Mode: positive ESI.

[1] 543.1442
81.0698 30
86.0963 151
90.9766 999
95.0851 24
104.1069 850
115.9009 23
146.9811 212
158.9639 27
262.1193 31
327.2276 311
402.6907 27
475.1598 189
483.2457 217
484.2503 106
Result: Low-mass fragments fit 104.1069 C5H14NO+, 86.0963 C5H12N+. No confident formula. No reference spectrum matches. Elutes at 8.4 min.

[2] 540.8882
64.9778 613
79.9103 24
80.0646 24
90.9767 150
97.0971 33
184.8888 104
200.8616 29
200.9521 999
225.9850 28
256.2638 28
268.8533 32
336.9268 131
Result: Reads as inorganic or metal-containing ion. Confidence 0.80. Elutes at 8.6 min.

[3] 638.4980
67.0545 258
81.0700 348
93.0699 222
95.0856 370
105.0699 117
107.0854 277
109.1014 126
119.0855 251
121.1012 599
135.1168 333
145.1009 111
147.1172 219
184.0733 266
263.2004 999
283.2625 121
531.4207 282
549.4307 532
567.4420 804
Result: Candidate ion formulas, none certain: C37H68NO7+ 0.86. Assuming C37H68NO7+: main product ions: 567.4420 C37H59O4+, 549.4307 C37H57O3+, 283.2625 C18H35O2+, 263.2004 C17H27O2+, 147.1172 C11H15+, 145.1009 C11H13+, 135.1168 C10H15+, 121.1012 C9H13+, 119.0855 C9H11+, 109.1014 C8H13+, 107.0854 C8H11+, 105.0699 C8H9+, 95.0856 C7H11+, 93.0699 C7H9+, 81.0700 C6H9+, 67.0545 C5H7+. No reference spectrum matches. Elutes at 8.2 min.

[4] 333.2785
62.9822 295
67.0544 195 C5H7+
79.0545 95 C6H7+
81.0702 305 C6H9+
83.0856 90 C6H11+
90.9768 106
93.0698 225 C7H9+
95.0856 212 C7H11+
105.0698 107 C8H9+
121.1012 421 C9H13+
128.9536 122
129.9875 999
135.1168 218 C10H15+
149.0599 219 C9H9O2+
150.0627 117
184.8892 120
249.1849 88 C16H25O2+ (C6H12 lost)
333.2790 585 C22H37O2+ (precursor)
Result: Ion formula C22H37O2+; adduct and structure open. Confidence 0.92. Elutes at 8.3 min.

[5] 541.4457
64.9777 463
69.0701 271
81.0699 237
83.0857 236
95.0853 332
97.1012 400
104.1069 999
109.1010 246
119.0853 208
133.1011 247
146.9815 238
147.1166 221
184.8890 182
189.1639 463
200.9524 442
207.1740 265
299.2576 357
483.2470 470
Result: Low-mass fragments fit 147.1166 C11H15+, 133.1011 C10H13+, 119.0853 C9H11+, 109.1010 C8H13+, 104.1069 C5H14NO+, 97.1012 C7H13+, 95.0853 C7H11+, 83.0857 C6H11+, 81.0699 C6H9+, 69.0701 C5H9+. No confident formula. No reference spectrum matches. Elutes at 8.3 min.

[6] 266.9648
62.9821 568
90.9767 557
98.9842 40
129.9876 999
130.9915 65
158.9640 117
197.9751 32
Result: Reads as inorganic or metal-containing ion. Confidence 0.80. Elutes at 9.5 min.

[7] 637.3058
57.0704 539 C4H9+
83.0493 345 C5H7O+
91.0543 66 C7H7+
141.0697 68 C11H9+
147.1169 439 C11H15+
159.0806 68 C11H11O+
175.0156 45 C6H8O4P+
227.0467 58 C10H12O4P+
239.0469 164 C11H12O4P+
337.0235 907 C11H15O8P2+
338.0270 46
393.0865 401 C15H23O8P2+
469.1181 191 C21H27O8P2+
525.1804 546 C25H35O8P2+
526.1824 66
581.2433 999 C29H43O8P2+ (C4H8 lost)
582.2460 142
637.3059 214 C33H51O8P2+ (precursor)
Result: Best ion formula, uncertain: C33H51O8P2+. Confidence 0.66. Elutes at 8.1 min.
Candidates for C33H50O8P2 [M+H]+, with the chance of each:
- CC(C)(C)c1ccc(OP2(=O)OCC3(CO2)COP(=O)(Oc2ccc(C(C)(C)C)cc2C(C)(C)C)OC3)c(C(C)(C)C)c1, p=49%
- none of these, p=51%

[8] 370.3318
57.0705 45 C4H9+
80.9479 53
81.0697 51 C6H9+
83.0861 44 C6H11+
86.0965 999 C5H12N+
90.9762 115
120.0574 37
123.1176 52 C9H15+
132.1019 679 C6H14NO2+
171.1562 38
184.8895 156
283.2574 39
311.2940 470 C20H39O2+ (C2H5NO lost)
340.3225 46 C21H42NO2+ (CH2O lost)
Result: Tentatively Leu-C16:0, CCCCCCCCCCCCCCCC(=O)NC(CC(C)C)C(=O)O or a related isomer (C22H43NO3, [M+H]+). Class: Carboxylic acids and derivatives. Confidence 0.60. Elutes at 8.2 min.
Candidates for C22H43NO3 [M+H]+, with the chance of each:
- Leu-C16:0, CCCCCCCCCCCCCCCC(=O)NC(CC(C)C)C(=O)O, p=60%
- N-Palmitoyl isoleucine, CCCCCCCCCCCCCCCC(=O)NC(C(=O)O)C(C)CC, p=4%
- none of these, p=36%

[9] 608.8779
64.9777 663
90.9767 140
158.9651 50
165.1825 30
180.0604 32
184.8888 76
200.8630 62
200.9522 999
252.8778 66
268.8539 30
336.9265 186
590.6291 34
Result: Reads as inorganic or metal-containing ion. Confidence 0.80. Elutes at 8.8 min.

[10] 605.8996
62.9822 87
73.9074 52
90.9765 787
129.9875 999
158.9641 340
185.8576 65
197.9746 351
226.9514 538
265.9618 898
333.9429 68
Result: Reads as inorganic or metal-containing ion. Confidence 0.80. Elutes at 9.2 min.

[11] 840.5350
71.0733 54
86.0965 999 C5H12N+
137.0599 162 C8H9O2+
146.9816 216 C2H5NaO4P+
184.0732 529
185.0759 45
265.7266 40
317.1717 225
324.9011 36
335.1824 165 C17H28NaO5+
351.2164 59 C20H31O5+
373.1996 232
516.3560 40
616.6642 36
657.4720 628
658.4730 125
693.5396 36
781.4602 158 C40H71NaO11P+ (C3H9N lost)
Result: Best ion formula, uncertain: C43H80NNaO11P+. Class: Glycerophospholipids. Confidence 0.52. Elutes at 8.3 min.

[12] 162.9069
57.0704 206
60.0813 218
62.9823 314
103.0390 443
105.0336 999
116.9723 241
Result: No confident formula. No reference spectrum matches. Elutes at 9.0 min.

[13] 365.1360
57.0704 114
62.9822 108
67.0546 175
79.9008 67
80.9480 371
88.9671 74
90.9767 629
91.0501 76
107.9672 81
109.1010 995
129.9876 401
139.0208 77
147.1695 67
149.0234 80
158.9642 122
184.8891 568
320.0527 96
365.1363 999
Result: Low-mass fragments fit 109.1010 C8H13+, 67.0546 C5H7+, 57.0704 C4H9+. No confident formula. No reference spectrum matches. Elutes at 8.5 min.

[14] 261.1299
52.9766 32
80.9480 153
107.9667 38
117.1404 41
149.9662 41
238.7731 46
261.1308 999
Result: Best ion formula, uncertain: C10H22NaO6+. Another ion of the same compound would help confirm this. Elutes at 9.2 min.

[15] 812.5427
58.9768 31
59.9453 36
64.9774 43
71.0859 48 C5H11+
81.0701 46 C6H9+
86.0966 484 C5H12N+
95.0856 46 C7H11+
123.8772 41
146.9820 329 C2H5NaO4P+
184.0733 999
207.9990 192 C3H8NNaO6P+
224.9552 50
605.8676 52
629.4753 245
682.4629 50
Result: Best ion formula, uncertain: C42H80NNaO10P+. Confidence 0.57. Elutes at 8.2 min.

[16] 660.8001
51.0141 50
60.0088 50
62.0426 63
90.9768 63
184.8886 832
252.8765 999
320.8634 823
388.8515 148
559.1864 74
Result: Reads as inorganic or metal-containing ion. Confidence 0.80. Elutes at 9.1 min.

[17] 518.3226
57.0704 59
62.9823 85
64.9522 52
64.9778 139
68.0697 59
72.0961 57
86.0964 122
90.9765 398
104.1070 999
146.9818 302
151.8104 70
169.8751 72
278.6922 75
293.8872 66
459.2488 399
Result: Precursor loses C3H9N to 459.2488. Low-mass fragments fit 104.1070 C5H14NO+, 86.0964 C5H12N+, 57.0704 C4H9+. No confident formula. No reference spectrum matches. Elutes at 8.9 min.

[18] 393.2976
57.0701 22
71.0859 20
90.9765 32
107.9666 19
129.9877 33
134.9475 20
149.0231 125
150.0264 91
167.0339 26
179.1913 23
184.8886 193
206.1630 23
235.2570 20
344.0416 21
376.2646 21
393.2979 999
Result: Low-mass fragments fit 71.0859 C5H11+, 57.0701 C4H9+. No confident formula. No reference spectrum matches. Elutes at 8.5 min.
